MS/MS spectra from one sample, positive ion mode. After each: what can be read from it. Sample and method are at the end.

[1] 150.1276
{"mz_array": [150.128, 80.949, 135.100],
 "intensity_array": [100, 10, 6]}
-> Tentative composition C10H16N+. A better scan would help confirm this. Retention 857 s.

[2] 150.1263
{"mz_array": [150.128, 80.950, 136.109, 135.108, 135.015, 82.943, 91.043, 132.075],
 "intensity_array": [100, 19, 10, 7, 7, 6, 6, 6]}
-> Tentative composition C10H16N+. A better scan would help confirm this. Retention 853 s.

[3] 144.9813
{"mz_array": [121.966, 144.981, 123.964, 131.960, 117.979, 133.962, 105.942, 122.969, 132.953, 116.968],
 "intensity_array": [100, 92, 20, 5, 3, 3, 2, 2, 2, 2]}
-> Likely inorganic or metal-containing ion. (p = 0.80). Retention 859 s.

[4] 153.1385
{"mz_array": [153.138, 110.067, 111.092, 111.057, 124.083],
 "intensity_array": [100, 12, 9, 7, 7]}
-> Tentative composition C9H17N2+. Retention 852 s.

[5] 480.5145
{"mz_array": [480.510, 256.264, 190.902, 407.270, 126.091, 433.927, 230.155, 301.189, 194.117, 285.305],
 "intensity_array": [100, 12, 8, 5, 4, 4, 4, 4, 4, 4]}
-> Tentative composition C32H66NO+. Retention 834 s.

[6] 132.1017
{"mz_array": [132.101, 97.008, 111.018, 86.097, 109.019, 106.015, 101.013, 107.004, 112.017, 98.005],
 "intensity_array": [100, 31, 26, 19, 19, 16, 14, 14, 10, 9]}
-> Tentative composition C6H14NO2+. Much of the strong signal is not assigned to this ion. Retention 803 s.

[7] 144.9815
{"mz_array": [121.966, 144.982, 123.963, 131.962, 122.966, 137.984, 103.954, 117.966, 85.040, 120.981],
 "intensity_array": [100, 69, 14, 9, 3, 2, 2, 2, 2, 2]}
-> Likely inorganic or metal-containing ion. (p = 0.80). Retention 824 s.

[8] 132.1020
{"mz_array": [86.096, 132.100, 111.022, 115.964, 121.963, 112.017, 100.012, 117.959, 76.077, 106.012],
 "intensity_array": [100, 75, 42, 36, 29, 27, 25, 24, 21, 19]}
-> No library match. No formula scored well. Losses from the precursor: CH2O2 to 86.096. Retention 805 s.

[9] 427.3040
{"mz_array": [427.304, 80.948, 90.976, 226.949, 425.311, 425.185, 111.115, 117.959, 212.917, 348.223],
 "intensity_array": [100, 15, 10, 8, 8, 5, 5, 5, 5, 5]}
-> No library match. No formula scored well. Retention 862 s.

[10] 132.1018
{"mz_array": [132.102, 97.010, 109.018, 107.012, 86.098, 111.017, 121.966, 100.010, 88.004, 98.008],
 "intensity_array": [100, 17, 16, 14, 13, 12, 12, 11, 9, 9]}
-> Likely formula C6H13NO2 ([M+H]+, ion C6H14NO2+). Retention 800 s.

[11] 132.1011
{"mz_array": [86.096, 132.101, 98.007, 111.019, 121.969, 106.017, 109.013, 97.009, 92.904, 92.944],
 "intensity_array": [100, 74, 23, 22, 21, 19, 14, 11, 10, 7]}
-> Ion formula C6H14NO2+; adduct and structure open. A better scan would help confirm this. Retention 788 s.

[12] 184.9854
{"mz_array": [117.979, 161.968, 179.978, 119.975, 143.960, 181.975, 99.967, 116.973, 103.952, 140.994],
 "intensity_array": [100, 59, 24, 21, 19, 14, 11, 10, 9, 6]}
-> Likely inorganic or metal-containing ion. (p = 0.80). Retention 809 s.

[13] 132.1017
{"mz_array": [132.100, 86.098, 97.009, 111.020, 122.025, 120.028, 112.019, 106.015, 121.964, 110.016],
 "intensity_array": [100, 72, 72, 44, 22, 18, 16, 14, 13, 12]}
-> Ion formula C6H14NO2+; adduct and structure open. Much of the strong signal is not assigned to this ion. Retention 808 s.

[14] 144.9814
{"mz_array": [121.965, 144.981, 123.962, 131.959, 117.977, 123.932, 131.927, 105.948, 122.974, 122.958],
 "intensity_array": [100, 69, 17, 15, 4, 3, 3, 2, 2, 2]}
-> Likely inorganic or metal-containing ion. (p = 0.80). Retention 860 s.

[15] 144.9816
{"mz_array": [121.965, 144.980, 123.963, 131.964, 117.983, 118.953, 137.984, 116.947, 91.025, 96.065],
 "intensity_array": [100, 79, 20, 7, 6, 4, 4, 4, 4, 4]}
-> Likely inorganic or metal-containing ion. (p = 0.80). Retention 825 s.

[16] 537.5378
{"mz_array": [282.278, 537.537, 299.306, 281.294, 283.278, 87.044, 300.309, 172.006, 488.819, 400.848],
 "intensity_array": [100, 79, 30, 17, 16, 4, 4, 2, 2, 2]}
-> Tentatively N-[2-(hexadecanoylamino)ethyl]hexadecanamide, CCCCCCCCCCCCCCCC(=O)NCCNC(=O)CCCCCCCCCCCCCCC or a related isomer (C34H68N2O2, [M+H]+). Class: Fatty Acyls. (p = 0.50). Retention 851 s.
Candidates for C34H68N2O2 [M+H]+, with the chance of each: N-[2-(hexadecanoylamino)ethyl]hexadecanamide, CCCCCCCCCCCCCCCC(=O)NCCNC(=O)CCCCCCCCCCCCCCC, p=0.38; not listed, p=0.62
Annotated peaks: 537.537: C34H69N2O2+ precursor; 299.306: C18H39N2O+; 282.278: C18H36NO+; 281.294: C18H37N2+

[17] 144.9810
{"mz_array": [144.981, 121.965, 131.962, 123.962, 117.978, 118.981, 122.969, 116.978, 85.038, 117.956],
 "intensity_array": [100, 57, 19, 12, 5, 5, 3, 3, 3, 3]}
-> Likely inorganic or metal-containing ion. (p = 0.80). Retention 826 s.

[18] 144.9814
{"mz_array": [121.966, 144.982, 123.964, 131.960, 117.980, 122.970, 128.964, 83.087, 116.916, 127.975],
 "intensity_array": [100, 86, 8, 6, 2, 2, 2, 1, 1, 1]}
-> Likely inorganic or metal-containing ion. (p = 0.80). Retention 856 s.

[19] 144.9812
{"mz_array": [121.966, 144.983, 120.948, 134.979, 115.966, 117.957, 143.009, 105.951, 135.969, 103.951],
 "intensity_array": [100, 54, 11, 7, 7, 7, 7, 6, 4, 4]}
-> Likely inorganic or metal-containing ion. A better scan would help confirm this. (p = 0.76). Retention 757 s.

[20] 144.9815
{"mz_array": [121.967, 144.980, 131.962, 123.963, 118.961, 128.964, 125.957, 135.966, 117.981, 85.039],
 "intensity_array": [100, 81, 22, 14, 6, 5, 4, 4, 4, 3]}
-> Likely inorganic or metal-containing ion. (p = 0.80). Retention 759 s.

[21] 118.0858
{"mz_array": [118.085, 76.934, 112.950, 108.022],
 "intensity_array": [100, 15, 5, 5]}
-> Tentative composition C5H12NO2+. Retention 792 s.

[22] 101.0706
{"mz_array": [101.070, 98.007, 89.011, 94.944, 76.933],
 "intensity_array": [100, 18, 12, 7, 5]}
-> Tentative composition C4H9N2O+. A better scan would help confirm this. Retention 798 s.

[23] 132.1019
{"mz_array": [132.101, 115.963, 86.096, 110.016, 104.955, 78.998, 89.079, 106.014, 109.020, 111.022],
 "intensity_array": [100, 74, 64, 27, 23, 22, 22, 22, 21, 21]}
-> Likely formula C6H13NO2 ([M+H]+, ion C6H14NO2+). Much of the strong signal is not assigned to this ion. Retention 791 s.

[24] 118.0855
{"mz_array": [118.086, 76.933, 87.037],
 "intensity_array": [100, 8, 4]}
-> Ion formula C5H12NO2+; adduct and structure open. A better scan would help confirm this. Retention 860 s.

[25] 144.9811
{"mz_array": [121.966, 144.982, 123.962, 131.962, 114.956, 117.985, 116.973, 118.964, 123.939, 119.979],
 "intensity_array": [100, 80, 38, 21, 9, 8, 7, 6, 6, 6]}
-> Likely inorganic or metal-containing ion. (p = 0.80). Retention 790 s.

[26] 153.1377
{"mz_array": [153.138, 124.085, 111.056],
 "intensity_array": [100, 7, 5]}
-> Tentative composition C9H17N2+. A better scan would help confirm this. Retention 849 s.

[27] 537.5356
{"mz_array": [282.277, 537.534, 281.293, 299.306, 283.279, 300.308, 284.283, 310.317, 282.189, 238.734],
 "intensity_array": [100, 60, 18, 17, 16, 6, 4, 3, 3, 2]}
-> Tentative composition C34H69N2O2+. This spectrum alone may not be enough to confirm it. (p = 0.62). Retention 852 s.
Candidates for C34H68N2O2 [M+H]+, with the chance of each: N-[2-(hexadecanoylamino)ethyl]hexadecanamide, CCCCCCCCCCCCCCCC(=O)NCCNC(=O)CCCCCCCCCCCCCCC, p=0.36; not listed, p=0.64
Annotated peaks: 537.534: C34H69N2O2+ precursor; 299.306: C18H39N2O+; 282.277: C18H36NO+; 281.293: C18H37N2+

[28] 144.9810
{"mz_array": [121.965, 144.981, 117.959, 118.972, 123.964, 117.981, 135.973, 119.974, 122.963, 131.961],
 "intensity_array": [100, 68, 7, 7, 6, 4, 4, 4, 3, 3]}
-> Likely inorganic or metal-containing ion. (p = 0.80). Retention 793 s.

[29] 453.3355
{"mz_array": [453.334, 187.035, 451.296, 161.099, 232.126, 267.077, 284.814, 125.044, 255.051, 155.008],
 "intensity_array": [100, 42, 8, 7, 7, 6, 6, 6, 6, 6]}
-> Tentative composition C30H45O3+. Retention 762 s.

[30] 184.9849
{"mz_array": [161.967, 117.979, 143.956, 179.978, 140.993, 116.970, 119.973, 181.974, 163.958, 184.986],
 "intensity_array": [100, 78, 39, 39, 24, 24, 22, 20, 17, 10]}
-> Likely inorganic or metal-containing ion. (p = 0.80). Retention 808 s.

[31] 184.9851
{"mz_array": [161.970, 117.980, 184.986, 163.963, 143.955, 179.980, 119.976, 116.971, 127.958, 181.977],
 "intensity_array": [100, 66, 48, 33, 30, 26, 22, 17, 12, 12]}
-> Likely inorganic or metal-containing ion. (p = 0.80). Retention 844 s.

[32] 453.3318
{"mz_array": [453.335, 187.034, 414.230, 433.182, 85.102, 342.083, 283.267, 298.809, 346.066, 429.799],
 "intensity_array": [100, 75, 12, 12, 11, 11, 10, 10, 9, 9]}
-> Tentative composition C30H45O3+. A better scan would help confirm this. Much of the strong signal is not assigned to this ion. Retention 761 s.

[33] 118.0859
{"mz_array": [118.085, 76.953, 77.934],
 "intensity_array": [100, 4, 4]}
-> Tentative composition C5H12NO2+. A better scan would help confirm this. Retention 790 s.

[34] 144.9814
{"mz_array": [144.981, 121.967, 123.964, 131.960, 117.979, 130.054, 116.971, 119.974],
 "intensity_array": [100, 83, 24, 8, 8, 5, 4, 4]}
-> Likely inorganic or metal-containing ion. (p = 0.80). Retention 756 s.

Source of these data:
Sample origin: Mus musculus
Acquired on: maXis
Study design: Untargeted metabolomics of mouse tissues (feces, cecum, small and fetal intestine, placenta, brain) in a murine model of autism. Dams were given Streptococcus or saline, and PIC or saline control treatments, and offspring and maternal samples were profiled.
Material: feces
Treatment: Streptococcus with saline
Title: CalTech murine model autism study
Tags: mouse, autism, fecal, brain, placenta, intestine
